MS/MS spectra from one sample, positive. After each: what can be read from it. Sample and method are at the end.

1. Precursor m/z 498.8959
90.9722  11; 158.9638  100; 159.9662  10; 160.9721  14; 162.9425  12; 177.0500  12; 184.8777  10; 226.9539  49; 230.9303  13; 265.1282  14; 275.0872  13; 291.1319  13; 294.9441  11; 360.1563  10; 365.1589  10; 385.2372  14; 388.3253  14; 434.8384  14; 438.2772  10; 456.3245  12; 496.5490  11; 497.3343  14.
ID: Reads as inorganic or metal-containing ion. This scan alone may not settle the call. Confidence 0.72. RT 9.9 min.

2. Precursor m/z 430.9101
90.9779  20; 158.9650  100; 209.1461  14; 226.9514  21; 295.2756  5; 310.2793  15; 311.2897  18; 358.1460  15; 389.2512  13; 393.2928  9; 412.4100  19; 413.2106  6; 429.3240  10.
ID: Reads as inorganic or metal-containing ion. This scan alone may not settle the call. Confidence 0.65. RT 9.3 min.

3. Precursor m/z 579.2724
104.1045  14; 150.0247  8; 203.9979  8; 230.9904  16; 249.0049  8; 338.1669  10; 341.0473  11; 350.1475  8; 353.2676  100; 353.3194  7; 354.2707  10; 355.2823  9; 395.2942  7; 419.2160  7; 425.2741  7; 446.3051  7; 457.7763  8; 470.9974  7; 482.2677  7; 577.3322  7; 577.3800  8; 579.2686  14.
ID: Best ion formula, uncertain: C28H45NaO9P+. This ion alone may not settle the call. Confidence 0.79. RT 6.4 min.

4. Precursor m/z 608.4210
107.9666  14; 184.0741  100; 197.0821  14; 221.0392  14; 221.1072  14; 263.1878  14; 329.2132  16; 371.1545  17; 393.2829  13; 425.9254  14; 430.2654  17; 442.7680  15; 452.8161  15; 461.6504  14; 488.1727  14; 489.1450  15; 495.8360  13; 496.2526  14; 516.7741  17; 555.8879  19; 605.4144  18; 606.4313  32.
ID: Best ion formula, uncertain: C31H61NO8P+. What was isolated is the M+2 isotope of that ion. RT 6.9 min.

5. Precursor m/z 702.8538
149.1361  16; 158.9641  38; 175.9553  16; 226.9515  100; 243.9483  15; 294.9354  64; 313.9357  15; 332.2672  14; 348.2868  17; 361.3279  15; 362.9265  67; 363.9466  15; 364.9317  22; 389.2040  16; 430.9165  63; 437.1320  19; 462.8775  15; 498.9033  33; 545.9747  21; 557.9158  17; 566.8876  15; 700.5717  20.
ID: Probably not a sample metabolite as such: salt cluster ion, C7H14O21P2Na9+. This scan alone may not settle the call. Confidence 0.73. RT 10.6 min.

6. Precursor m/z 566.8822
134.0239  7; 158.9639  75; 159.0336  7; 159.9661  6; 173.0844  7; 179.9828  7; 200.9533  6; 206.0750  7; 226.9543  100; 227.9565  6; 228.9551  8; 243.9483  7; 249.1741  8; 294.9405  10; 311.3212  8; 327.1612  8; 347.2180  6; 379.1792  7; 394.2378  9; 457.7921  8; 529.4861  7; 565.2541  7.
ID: Reads as inorganic or metal-containing ion. This scan alone may not settle the call. Confidence 0.72. RT 10.4 min.

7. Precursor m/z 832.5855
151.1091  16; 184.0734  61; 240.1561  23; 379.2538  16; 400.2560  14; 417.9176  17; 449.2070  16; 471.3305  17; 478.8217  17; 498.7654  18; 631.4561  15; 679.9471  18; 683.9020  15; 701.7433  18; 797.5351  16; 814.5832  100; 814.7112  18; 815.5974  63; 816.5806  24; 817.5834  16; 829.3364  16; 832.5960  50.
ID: A weak lead: PC 40:7, C48H82NO8P, [M+H]+. Much of the strong signal is not assigned to this ion. RT 7.7 min.

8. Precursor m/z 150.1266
72.9714  10; 104.0069  7; 106.0752  9; 116.9297  8; 120.0817  17 "C8H10N+ loss of C2H6"; 121.0864  6; 122.9478  7; 133.9271  5; 134.0970  51 "C9H12N+ loss of CH4"; 135.1040  100; 135.1321  8; 135.1681  2; 136.1081  32; 137.1174  8; 137.1803  7; 150.1286  17 "precursor".
ID: Best ion formula, uncertain: C10H16N+. This scan alone may not settle the call. Confidence 0.51. RT 1.6 min.

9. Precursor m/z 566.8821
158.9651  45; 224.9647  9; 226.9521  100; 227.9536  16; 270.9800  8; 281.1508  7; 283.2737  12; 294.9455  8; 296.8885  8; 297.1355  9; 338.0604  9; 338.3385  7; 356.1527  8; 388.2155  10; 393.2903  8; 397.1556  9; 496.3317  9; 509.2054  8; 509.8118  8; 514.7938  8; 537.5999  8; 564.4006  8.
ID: Reads as inorganic or metal-containing ion. This scan alone may not settle the call. Confidence 0.70. RT 9.9 min.

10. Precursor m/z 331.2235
91.0547  36 "C7H7+"; 95.0872  35 "C7H11+"; 105.0714  51 "C8H9+"; 107.0497  100 "C7H7O+"; 109.0655  25 "C7H9O+"; 117.0714  63 "C9H9+"; 119.0854  79 "C9H11+"; 120.0896  27; 128.0614  42; 129.0721  33; 131.0860  24 "C10H11+"; 133.1029  45 "C10H13+"; 135.1198  28; 137.0585  30 "C8H9O2+"; 143.0855  33 "C11H11+"; 145.0660  31 "C10H9O+"; 145.0999  21 "C11H13+"; 147.0790  29 "C10H11O+"; 161.0975  39 "C11H13O+"; 163.1156  41; 171.0783  22; 171.1163  27 "C13H15+".
ID: Best ion formula, uncertain: C21H31O3+. Confidence 0.69. RT 7.3 min.

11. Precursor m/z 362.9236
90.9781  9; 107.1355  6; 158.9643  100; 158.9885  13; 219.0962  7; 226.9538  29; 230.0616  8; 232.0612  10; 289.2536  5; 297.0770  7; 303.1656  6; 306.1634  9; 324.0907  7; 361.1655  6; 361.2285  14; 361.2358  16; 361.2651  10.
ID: Reads as inorganic or metal-containing ion. This scan alone may not settle the call. Confidence 0.67. RT 10.4 min.

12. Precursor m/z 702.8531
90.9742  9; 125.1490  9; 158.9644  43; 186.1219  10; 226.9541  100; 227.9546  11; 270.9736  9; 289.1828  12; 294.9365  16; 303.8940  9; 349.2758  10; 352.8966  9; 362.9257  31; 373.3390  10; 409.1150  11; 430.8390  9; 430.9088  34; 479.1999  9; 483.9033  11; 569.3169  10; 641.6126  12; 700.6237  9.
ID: Probably not a sample metabolite as such: salt cluster ion, C7H14O21P2Na9+. This scan alone may not settle the call. Confidence 0.73. RT 10.0 min.

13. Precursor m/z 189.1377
93.0588  9; 100.9607  12; 102.9582  10; 115.0487  9; 119.9628  8; 121.1012  11 "C9H13+ loss of C3H4N2"; 130.9602  18; 134.0978  100 "C9H12N+ loss of C3H5N"; 135.1015  26; 143.0719  10; 145.0809  11; 146.0847  10; 148.1104  12 "C10H14N+ loss of C2H3N"; 149.1190  71; 149.9318  12; 150.1218  13; 158.0970  11 "C11H12N+ loss of CH5N"; 159.0950  14; 160.1146  9; 173.1093  10 "C11H13N2+ loss of CH4"; 174.1198  11; 189.1402  20 "precursor".
ID: Best ion formula, uncertain: C12H17N2+. This scan alone may not settle the call. Confidence 0.87. RT 10.4 min.

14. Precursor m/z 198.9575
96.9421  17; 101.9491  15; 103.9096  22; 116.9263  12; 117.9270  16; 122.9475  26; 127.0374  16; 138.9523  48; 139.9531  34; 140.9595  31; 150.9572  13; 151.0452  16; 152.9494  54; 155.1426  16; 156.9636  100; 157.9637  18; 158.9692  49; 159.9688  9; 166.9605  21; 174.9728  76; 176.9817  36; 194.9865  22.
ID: Reads as inorganic or metal-containing ion. This scan alone may not settle the call. Confidence 0.54. RT 1.8 min.

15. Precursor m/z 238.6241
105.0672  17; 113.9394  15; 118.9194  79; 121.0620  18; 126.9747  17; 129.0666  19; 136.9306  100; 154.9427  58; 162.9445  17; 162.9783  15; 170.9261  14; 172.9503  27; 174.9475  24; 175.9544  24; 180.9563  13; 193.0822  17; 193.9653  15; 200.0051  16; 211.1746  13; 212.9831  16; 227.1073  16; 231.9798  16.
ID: Reads as inorganic or metal-containing ion. This scan alone may not settle the call. Confidence 0.75. RT 6.4 min.

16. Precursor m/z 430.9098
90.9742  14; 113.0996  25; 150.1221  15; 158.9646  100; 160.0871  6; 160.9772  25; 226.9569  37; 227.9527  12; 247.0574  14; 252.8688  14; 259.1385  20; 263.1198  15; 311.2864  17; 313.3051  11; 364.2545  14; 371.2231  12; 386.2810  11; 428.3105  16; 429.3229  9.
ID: Reads as inorganic or metal-containing ion. This scan alone may not settle the call. Confidence 0.72. RT 9.8 min.

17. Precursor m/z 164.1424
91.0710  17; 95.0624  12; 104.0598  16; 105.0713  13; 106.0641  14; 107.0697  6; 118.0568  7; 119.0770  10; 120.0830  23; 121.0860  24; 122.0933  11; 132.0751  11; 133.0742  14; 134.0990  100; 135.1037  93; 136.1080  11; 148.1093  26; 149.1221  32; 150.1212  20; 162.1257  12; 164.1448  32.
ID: Ion formula C11H18N+; adduct and structure open. This scan alone may not settle the call. Much of the strong signal is not assigned to this ion. RT 8.5 min.

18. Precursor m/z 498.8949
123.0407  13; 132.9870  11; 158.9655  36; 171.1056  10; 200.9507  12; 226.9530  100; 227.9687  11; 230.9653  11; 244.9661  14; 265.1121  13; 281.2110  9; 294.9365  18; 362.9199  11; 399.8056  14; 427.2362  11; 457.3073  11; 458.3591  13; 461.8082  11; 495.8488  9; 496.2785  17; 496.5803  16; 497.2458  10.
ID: Reads as inorganic or metal-containing ion. This scan alone may not settle the call. Confidence 0.60. RT 9.4 min.

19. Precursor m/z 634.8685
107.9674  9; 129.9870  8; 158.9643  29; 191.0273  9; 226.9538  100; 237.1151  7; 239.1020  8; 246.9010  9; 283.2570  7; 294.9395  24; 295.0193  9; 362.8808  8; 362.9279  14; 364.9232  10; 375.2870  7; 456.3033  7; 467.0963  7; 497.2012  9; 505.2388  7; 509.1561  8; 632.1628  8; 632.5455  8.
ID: Reads as inorganic or metal-containing ion. This scan alone may not settle the call. Confidence 0.78. RT 10.5 min.

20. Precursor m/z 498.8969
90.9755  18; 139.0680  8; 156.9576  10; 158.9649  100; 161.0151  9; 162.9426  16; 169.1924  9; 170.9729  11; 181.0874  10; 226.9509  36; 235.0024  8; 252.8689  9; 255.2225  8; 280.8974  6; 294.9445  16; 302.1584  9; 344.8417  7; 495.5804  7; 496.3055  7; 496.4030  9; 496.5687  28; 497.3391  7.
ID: Reads as inorganic or metal-containing ion. This scan alone may not settle the call. Confidence 0.70. RT 10.4 min.

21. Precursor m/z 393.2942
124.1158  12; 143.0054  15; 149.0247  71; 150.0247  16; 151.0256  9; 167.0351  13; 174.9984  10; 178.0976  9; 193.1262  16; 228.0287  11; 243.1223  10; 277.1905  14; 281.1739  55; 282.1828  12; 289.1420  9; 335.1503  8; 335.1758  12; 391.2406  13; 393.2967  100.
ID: Best ion formula, uncertain: C22H42NaO4+. RT 9.2 min.

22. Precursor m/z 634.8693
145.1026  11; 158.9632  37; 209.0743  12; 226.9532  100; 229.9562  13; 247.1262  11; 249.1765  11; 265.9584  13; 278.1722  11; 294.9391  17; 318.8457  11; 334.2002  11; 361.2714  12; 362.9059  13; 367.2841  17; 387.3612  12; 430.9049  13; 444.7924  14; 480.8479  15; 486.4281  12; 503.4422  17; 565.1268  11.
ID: Reads as inorganic or metal-containing ion. This scan alone may not settle the call. Confidence 0.73. RT 9.7 min.

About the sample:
Organism: Acropora yongei
MS platform: maXis
Sample: material: coral tissue extract; extract: 70% methanol; method: C18 UPLC, positive ESI, maXis Q-TOF
Project: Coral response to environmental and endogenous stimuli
Tags: coral, bleaching, growth, ontogeny
MassIVE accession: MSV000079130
